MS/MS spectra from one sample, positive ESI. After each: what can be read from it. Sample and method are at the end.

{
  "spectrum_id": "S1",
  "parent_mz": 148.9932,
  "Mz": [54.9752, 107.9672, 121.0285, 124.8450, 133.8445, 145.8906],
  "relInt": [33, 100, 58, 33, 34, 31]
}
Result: Likely inorganic or metal-containing ion. Confidence 0.65. Observed at 1.4 min. Collision energy 30.

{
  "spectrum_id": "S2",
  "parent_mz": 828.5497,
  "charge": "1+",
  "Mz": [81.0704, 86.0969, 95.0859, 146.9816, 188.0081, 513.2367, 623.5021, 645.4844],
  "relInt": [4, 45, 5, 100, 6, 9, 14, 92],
  "annotation": ["C6H9+", "C5H12N+", "C7H11+", "C2H5NaO4P+", "C4H8NNaO4P+", "C27H39NaO6P+", "", ""]
}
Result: C46H80NNaO8P+; most likely C46H80NO8P as [M+Na]+. No structure assigned. Confidence 0.88. Observed at 8.5 min. Collision energy 30.

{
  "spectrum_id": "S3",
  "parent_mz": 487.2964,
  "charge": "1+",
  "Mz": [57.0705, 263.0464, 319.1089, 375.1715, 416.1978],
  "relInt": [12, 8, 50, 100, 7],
  "annotation": ["C4H9+", "C13H12O4P+", "C17H20O4P+", "C21H28O4P+", ""]
}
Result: Tentatively CC(C)(C)c1cc2c(c(C(C)(C)C)c1)OP(=O)(O)Oc1c(cc(C(C)(C)C)cc1C(C)(C)C)C2 (C29H43O4P, [M+H]+). Confidence 0.53. Observed at 0.4 min. Collision energy 30.
Structure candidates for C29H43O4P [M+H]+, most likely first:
- 0.53 CC(C)(C)c1cc2c(c(C(C)(C)C)c1)OP(=O)(O)Oc1c(cc(C(C)(C)C)cc1C(C)(C)C)C2
- 0.04 CC(C)(C)c1ccc2c(C(C)(C)C)c1Cc1c(C(C)(C)C)ccc(c1C(C)(C)C)OP(=O)(O)O2
- 0.04 COP1(=O)Oc2c(cc(C(C)(C)C)cc2C(C)(C)C)-c2cc(C(C)(C)C)cc(C(C)(C)C)c2O1
- 0.04 CC(C)(C)c1cc2c(c(C(C)(C)C)c1)Cc1c(cc(C(C)(C)C)cc1C(C)(C)C)OP(=O)(O)O2
- 0.35 something else

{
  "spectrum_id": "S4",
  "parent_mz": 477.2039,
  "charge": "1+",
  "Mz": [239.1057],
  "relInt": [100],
  "annotation": ["C8H19N2O4S+"]
}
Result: [2M+H]+ of C8H18N2O4S, probably 4-(2-Hydroxyethyl)-1-piperazineethanesulfonic acid, O=S(=O)(O)CCN1CCN(CCO)CC1. This ion alone may not settle the call. Confidence 0.86. Observed at 10.0 min. Collision energy 30.

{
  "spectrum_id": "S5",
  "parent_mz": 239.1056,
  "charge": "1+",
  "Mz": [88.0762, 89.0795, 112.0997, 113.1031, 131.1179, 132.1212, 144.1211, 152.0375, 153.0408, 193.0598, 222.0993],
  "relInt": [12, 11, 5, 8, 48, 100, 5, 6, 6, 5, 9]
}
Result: Ion formula C8H19N2O4S+; adduct and structure open. Some main peaks are unassigned, so the spectrum may be mixed. Observed at 10.0 min. Collision energy 30.

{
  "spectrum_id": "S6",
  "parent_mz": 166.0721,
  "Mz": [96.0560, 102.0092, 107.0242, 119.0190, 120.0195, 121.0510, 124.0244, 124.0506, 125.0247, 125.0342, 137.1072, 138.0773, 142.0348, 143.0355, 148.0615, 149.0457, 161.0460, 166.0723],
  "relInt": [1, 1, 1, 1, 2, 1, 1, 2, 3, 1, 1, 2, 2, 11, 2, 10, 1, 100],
  "annotation": ["C4H6N3+", "", "C5H3N2O+", "", "", "C5H5N4+", "", "C5H6N3O+", "", "", "", "C5H8N5+", "", "", "C6H6N5+", "C6H5N4O+", "", "C6H8N5O+ precursor"]
}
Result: C6H8N5O+; most likely C6H7N5O as [M+H]+. No structure assigned. Confidence 0.82. Observed at 7.8 min. Collision energy 30.
Structure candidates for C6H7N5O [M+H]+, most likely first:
- 0.23 7-MeG, Cn1cnc2nc(N)nc(O)c21
- 0.14 9-Methylguanine, Cn1cnc2c(O)nc(N)nc21
- 0.63 something else

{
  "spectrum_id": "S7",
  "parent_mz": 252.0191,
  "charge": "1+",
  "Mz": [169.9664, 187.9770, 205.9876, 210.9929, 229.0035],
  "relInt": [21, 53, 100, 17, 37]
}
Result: Likely inorganic or metal-containing ion. Confidence 0.80. Observed at 0.4 min. Collision energy 30.

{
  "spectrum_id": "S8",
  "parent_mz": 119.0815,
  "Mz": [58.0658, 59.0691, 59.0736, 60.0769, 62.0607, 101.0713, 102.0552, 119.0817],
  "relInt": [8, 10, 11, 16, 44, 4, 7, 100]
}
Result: Neutral losses: NH3 to 102.0552. By mass alone: 102.0552 C4H8NO2+, 101.0713 C4H9N2O+. Observed at 9.6 min. Collision energy 30.

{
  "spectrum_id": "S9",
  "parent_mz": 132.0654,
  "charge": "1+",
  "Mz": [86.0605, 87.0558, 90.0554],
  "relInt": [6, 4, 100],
  "annotation": ["C4H8NO+", "", "C3H8NO2+"]
}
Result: [M+H]+ of C5H9NO3, probably N-acetylalanine, CC(=O)NC(C)C(=O)O. Confidence 0.73. The spectrum may be mixed. Observed at 10.4 min. Collision energy 30.
Structure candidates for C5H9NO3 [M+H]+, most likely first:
- 0.73 N-acetylalanine, CC(=O)NC(C)C(=O)O
- 0.27 something else

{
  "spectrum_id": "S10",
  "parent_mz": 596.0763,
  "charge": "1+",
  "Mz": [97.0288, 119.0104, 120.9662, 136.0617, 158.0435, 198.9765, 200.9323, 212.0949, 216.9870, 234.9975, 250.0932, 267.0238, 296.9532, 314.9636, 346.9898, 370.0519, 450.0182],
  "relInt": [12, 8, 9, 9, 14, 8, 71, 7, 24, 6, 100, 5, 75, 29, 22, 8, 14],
  "annotation": ["C5H5O2+", "C5H4NaO2+", "", "C5H6N5+", "C5H5N5Na+", "C5H5NaO5P+", "", "", "C5H7NaO6P+", "C5H9NaO7P+", "", "", "C5H8NaO9P2+", "", "", "", ""]
}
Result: Tentatively CC1OC(OP(=O)(O)OP(=O)(O)OCC2OC(n3cnc4c(N)ncnc43)C(O)C2O)C(O)C(O)C1O or a related isomer (C16H25N5O14P2, [M+Na]+). Confidence 0.52. Observed at 10.2 min. Collision energy 30.
Structure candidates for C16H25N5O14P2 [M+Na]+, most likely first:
- 0.28 CC1OC(OP(=O)(O)OP(=O)(O)OCC2OC(n3cnc4c(N)ncnc43)C(O)C2O)C(O)C(O)C1O
- 0.05 COC1OC(COP(=O)(O)OP(=O)(O)OCC2OC(n3cnc4c(N)ncnc43)C(O)C2O)C(O)C1O
- 0.05 CC(OP(=O)(OCC1OC(n2cnc3c(N)ncnc32)C(O)C1O)OP(=O)(O)O)C(O)C(O)C(O)C=O
- 0.62 something else

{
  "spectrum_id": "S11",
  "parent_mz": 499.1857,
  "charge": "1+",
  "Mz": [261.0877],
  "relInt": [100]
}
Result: Tentative composition C16H36N4NaO8S2+. Confidence 0.84. Observed at 9.9 min. Collision energy 30.

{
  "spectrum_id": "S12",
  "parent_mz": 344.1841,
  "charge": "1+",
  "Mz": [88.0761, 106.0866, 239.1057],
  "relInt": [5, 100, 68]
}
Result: By mass alone: 106.0866 C4H12NO2+, 88.0761 C4H10NO+. Observed at 10.0 min. Collision energy 30.

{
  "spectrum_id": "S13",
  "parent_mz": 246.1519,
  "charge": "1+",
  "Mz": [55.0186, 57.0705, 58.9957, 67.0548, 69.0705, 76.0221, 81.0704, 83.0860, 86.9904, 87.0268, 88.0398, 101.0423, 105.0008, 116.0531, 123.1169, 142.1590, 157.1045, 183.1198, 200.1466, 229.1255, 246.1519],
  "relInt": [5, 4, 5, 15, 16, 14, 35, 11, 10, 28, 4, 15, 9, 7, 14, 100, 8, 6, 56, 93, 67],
  "annotation": ["C3H3O+", "C4H9+", "C2H3S+", "C5H7+", "C5H9+", "C2H6NS+", "C6H9+", "C6H11+", "C3H3OS+", "C4H7S+", "C3H6NO2+", "C5H9S+", "C3H5O2S+", "C5H10NS+", "C9H15+", "C9H20N+", "C9H17S+", "C11H19S+", "C11H22NS+", "C12H21O2S+", "C12H24NO2S+ precursor"]
}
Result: [M+H]+ of C12H23NO2S, probably 2-octyl-1,3-thiazolidine-4-carboxylic acid, CCCCCCCCC1NC(C(=O)O)CS1. Confidence 0.70. Observed at 0.6 min. Collision energy 30.
Structure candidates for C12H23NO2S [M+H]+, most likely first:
- 0.70 2-octyl-1,3-thiazolidine-4-carboxylic acid, CCCCCCCCC1NC(C(=O)O)CS1
- 0.30 something else

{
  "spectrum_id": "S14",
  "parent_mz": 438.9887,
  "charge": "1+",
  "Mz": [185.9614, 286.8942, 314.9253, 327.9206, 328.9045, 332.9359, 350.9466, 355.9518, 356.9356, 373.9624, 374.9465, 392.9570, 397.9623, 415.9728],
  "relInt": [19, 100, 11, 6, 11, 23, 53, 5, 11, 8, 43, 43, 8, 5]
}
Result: Likely inorganic or metal-containing ion. Confidence 0.65. Observed at 0.4 min. Collision energy 30.

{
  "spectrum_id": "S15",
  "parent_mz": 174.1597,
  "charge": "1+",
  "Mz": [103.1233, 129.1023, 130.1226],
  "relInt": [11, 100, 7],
  "annotation": ["C5H15N2+", "C6H13N2O+", "C7H16NO+"]
}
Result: C8H20N3O+; most likely C8H19N3O as [M+H]+. No structure assigned. Confidence 0.82. The spectrum may be mixed. Observed at 8.6 min. Collision energy 30.
Structure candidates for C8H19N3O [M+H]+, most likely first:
- 0.33 1-[3-(dimethylamino)propyl]-3-ethylurea, CCNC(=O)NCCCN(C)C
- 0.67 something else

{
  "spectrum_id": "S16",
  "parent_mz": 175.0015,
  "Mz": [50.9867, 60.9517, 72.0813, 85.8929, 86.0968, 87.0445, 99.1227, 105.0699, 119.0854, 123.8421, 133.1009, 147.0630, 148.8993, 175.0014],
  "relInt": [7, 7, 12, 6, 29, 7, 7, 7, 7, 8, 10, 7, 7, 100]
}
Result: Ion formula C5H4KN4O+; adduct and structure open. This ion alone may not settle the call. Observed at 3.0 min. Collision energy 30.

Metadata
Species: Mus musculus
MS platform: Thermo Q Exactive HF-X Orbitrap
Method: HILIC positive mode
Extract: acetonitrile/methanol/water 4/4/2
Treatment: fasting 18 h
Material: Liver
Genotype: hepatic Pptc7 knockout
Sample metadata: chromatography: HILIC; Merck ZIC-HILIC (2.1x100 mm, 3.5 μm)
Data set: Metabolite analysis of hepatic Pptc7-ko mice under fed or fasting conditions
